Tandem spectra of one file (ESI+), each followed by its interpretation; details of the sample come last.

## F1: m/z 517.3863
265.1770 ... 38 C14H26NaO3+, 457.3281 ... 100 C27H46NaO4+, 517.3903 ... 39 C30H54NaO5+ (precursor)
Annotation: Likely formula C30H54O5 ([M+Na]+, ion C30H54NaO5+). This scan alone may not settle the call. RT 11.6 min.

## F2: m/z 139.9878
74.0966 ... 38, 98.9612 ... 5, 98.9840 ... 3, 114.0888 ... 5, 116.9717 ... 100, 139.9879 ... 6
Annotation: Likely inorganic or metal-containing ion. This scan alone may not settle the call. RT 11.6 min.

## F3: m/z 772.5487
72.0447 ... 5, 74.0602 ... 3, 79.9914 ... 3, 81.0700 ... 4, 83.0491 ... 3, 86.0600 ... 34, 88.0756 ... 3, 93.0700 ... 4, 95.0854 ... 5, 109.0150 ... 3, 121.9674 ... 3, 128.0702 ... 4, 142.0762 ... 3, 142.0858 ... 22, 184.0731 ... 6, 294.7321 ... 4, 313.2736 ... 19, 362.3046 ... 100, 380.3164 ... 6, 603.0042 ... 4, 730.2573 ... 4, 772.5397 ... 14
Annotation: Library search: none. No confident formula. Fragments with one fitting formula: 142.0858 C7H12NO2+, 95.0854 C7H11+, 86.0600 C4H8NO+. RT 11.8 min.

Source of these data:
Organisms in the study include: Homo sapiens, Solanum lycopersicum
Instrument: Q Exactive
Extract: 70/30 methanol/water, SPE
Material: mixture of extracts
Method: C18-RTshift chromatography, positive mode, Q Exactive
Group: mixture percent fecal 1_fecal 2_tomato_serum: 75_0_0_25
Dataset: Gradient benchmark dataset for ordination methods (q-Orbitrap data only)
